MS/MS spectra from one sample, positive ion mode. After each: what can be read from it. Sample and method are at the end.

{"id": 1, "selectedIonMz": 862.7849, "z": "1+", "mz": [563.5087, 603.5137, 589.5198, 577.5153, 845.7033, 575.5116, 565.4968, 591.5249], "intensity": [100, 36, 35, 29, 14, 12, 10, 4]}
Composition C54H104NO6+; not identified further. Elutes at 27.7 min.

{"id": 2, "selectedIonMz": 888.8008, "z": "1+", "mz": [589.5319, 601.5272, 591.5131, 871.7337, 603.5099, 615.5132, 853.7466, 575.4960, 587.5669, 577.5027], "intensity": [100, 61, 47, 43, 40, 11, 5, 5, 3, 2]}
Tentative composition C56H106NO6+. This scan alone may not settle the call. Elutes at 27.7 min.

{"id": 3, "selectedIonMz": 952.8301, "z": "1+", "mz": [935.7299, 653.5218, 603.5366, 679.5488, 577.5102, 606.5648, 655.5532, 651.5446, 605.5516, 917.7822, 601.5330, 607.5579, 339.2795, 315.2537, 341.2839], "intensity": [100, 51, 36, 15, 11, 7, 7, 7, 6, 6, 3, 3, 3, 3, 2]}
Composition C61H110NO6+; not identified further. This scan alone may not settle the call. Much of the strong signal is not assigned to this ion. Elutes at 27.7 min.

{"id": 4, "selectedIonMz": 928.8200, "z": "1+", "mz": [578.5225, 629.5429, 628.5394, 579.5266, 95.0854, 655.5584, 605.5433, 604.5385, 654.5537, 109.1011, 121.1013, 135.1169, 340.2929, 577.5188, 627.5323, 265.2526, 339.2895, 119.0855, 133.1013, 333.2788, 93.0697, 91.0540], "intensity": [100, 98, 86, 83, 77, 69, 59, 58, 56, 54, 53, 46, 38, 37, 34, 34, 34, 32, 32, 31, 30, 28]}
Composition C59H108NO6+; not identified further. The selected precursor is its M+2 isotope peak. Elutes at 27.8 min.

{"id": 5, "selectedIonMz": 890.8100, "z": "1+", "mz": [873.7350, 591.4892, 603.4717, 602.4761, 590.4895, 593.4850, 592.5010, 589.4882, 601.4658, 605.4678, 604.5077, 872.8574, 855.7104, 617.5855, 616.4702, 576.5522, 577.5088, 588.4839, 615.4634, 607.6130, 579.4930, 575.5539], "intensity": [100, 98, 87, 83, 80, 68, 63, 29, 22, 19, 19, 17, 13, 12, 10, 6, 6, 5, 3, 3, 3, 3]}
Tentative composition C56H106NO6+. The selected precursor is its M+2 isotope peak. Elutes at 27.8 min.

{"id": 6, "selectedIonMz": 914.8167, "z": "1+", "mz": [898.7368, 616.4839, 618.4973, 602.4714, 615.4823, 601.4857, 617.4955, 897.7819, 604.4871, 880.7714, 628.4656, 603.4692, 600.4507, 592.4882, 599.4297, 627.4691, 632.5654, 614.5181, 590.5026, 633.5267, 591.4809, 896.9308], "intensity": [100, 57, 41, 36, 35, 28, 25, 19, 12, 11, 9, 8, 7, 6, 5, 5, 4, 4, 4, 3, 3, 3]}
Tentative composition C58H108NO6+. Much of the strong signal is not assigned to this ion. Elutes at 27.8 min.

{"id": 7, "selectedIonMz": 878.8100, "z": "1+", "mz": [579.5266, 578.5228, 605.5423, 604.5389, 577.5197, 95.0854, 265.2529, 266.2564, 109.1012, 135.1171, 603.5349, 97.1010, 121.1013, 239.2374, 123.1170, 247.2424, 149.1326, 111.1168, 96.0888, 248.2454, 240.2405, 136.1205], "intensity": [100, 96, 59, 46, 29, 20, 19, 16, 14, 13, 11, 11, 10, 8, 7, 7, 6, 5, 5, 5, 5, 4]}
Tentative composition C55H106NO6+. The selected precursor is its M+2 isotope peak. Elutes at 27.9 min.

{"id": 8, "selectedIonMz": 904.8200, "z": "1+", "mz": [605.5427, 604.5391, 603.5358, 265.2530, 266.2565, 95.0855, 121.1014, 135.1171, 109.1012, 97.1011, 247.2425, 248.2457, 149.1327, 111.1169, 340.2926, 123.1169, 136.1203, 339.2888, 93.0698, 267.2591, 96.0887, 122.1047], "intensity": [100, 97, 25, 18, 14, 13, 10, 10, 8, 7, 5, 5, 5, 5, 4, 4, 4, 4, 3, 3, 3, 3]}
Tentative composition C56H107N2O6+. The selected precursor is its M+1 isotope peak. Confidence 0.73. Elutes at 27.9 min.

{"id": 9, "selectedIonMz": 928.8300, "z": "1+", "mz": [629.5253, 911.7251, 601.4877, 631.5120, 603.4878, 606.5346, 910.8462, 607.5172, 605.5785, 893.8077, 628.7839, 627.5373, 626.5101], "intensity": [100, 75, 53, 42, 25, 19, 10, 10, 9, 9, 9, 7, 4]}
Tentative composition C59H110NO6+. This scan alone may not settle the call. Much of the strong signal is not assigned to this ion. Elutes at 28.0 min.

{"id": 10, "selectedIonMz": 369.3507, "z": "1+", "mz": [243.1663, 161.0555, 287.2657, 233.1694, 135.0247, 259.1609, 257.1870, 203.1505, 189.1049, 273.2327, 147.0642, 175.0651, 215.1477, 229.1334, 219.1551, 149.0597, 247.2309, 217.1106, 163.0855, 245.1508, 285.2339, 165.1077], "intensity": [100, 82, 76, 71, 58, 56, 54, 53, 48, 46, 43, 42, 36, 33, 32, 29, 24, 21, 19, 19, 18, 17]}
Composition C27H45+; not identified further. This scan alone may not settle the call. Much of the strong signal is not assigned to this ion. Elutes at 28.0 min.

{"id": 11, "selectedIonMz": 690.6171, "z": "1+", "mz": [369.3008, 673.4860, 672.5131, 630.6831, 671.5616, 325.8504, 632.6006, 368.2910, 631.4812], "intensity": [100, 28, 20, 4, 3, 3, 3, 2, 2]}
Tentative composition C47H80NO2+. This scan alone may not settle the call. Elutes at 28.0 min.

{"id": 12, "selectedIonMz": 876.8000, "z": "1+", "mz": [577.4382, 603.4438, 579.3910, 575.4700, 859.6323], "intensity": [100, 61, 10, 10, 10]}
Tentative composition C55H106NO6+. Much of the strong signal is not assigned to this ion. Elutes at 28.1 min.

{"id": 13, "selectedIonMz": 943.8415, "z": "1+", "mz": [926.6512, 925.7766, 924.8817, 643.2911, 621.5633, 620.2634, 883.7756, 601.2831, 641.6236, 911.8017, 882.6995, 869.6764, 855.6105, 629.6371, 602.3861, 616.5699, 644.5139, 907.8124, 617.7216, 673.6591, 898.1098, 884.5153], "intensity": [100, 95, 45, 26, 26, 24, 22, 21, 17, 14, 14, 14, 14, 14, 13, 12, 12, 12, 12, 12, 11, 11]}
Tentative composition C59H111N2O6+. Another ion of the same compound would help confirm this. Elutes at 28.1 min.

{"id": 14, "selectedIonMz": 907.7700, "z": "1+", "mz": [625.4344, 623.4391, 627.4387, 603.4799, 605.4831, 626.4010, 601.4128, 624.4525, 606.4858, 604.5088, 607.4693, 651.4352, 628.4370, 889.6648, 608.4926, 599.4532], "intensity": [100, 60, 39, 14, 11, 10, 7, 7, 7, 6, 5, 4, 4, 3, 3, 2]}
Composition C57H104NaO6+; not identified further. This scan alone may not settle the call. Much of the strong signal is not assigned to this ion. Elutes at 28.1 min.

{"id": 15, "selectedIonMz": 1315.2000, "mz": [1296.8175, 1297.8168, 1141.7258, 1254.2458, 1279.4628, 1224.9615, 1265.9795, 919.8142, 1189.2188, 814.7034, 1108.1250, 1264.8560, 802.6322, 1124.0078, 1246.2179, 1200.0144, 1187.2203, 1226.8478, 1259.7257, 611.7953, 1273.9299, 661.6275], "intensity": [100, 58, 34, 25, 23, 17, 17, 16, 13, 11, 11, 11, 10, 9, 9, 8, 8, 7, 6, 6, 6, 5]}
Composition C90H156NO4+; not identified further. Another ion of the same compound would help confirm this. Much of the strong signal is not assigned to this ion. Elutes at 28.2 min.

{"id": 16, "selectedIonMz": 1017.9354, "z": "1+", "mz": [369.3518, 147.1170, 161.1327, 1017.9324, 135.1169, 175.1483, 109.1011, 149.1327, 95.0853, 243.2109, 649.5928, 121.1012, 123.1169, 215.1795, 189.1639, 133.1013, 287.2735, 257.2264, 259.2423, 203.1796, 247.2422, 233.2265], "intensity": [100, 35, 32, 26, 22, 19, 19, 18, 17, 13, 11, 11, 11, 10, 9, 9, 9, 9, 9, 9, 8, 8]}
Small ions: 161.1327 C12H17+, 149.1327 C11H17+, 147.1170 C11H15+, 135.1169 C10H15+, 133.1013 C10H13+, 123.1169 C9H15+, 121.1012 C9H13+, 109.1011 C8H13+, 95.0853 C7H11+. No confident formula. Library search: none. Elutes at 28.3 min.

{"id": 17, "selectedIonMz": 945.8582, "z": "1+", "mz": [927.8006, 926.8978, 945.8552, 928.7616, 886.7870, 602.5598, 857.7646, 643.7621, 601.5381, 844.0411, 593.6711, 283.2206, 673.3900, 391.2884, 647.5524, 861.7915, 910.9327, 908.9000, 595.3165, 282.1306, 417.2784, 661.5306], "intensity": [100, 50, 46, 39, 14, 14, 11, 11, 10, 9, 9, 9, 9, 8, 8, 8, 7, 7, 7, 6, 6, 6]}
Tentative composition C59H113N2O6+. Another ion of the same compound would help confirm this. Much of the strong signal is not assigned to this ion. Elutes at 28.4 min.

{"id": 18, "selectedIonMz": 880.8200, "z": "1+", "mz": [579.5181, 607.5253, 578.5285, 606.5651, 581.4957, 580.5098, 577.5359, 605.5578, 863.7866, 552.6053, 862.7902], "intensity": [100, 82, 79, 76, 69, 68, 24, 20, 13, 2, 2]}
Tentative composition C55H108NO6+. The selected precursor is its M+2 isotope peak. Elutes at 28.4 min.

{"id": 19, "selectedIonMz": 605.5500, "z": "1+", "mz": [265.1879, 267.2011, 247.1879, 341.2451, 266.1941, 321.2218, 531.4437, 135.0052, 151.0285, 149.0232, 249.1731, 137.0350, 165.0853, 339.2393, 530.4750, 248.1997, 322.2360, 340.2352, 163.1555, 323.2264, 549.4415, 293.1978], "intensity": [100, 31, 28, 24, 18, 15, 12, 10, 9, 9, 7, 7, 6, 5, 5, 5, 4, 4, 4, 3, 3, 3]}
Composition C39H73O4+; not identified further. This scan alone may not settle the call. Much of the strong signal is not assigned to this ion. Elutes at 28.4 min.

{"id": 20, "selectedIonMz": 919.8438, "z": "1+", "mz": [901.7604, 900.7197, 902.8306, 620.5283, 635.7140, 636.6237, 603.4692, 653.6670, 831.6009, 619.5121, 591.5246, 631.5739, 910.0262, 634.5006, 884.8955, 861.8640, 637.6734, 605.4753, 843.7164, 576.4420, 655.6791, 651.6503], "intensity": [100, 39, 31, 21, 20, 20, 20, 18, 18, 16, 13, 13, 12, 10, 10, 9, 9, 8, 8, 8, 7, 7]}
Tentative composition C57H111N2O6+. Another ion of the same compound would help confirm this. Elutes at 28.4 min.

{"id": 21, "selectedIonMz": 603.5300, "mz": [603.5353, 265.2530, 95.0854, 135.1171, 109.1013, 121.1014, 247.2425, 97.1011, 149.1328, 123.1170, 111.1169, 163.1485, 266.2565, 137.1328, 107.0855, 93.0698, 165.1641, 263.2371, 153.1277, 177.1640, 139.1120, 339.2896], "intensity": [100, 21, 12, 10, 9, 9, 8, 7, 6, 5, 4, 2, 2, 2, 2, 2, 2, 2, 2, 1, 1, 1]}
Small ions: 165.1641 C12H21+, 163.1485 C12H19+, 153.1277 C10H17O+, 149.1328 C11H17+, 139.1120 C9H15O+, 137.1328 C10H17+, 135.1171 C10H15+, 123.1170 C9H15+, 121.1014 C9H13+, 111.1169 C8H15+, 109.1013 C8H13+, 107.0855 C8H11+, 97.1011 C7H13+, 95.0854 C7H11+, 93.0698 C7H9+. No confident formula. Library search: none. Elutes at 28.4 min.

{"id": 22, "selectedIonMz": 909.7900, "z": "1+", "mz": [627.4926, 625.4808, 605.5273, 607.5085, 608.5245, 628.4702, 626.5544, 606.5199, 603.4695, 609.5299, 629.5071, 653.4824, 599.4790, 604.5572, 891.7419, 610.5224], "intensity": [100, 80, 17, 12, 11, 10, 9, 9, 9, 8, 5, 4, 3, 3, 2, 2], "label": ["", "C38H66NaO5+", "C40H70NaO2+", "C39H68NaO3+", "", "C37H65NaO6+•", "", "", "", "", "", "", "", "", "", ""]}
Composition C57H106NaO6+; not identified further. Class: Glycerolipids. This scan alone may not settle the call. Confidence 0.94. Elutes at 28.5 min.

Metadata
Sample origin: Homo sapiens
MS platform: LTQ Velos ETD
Sample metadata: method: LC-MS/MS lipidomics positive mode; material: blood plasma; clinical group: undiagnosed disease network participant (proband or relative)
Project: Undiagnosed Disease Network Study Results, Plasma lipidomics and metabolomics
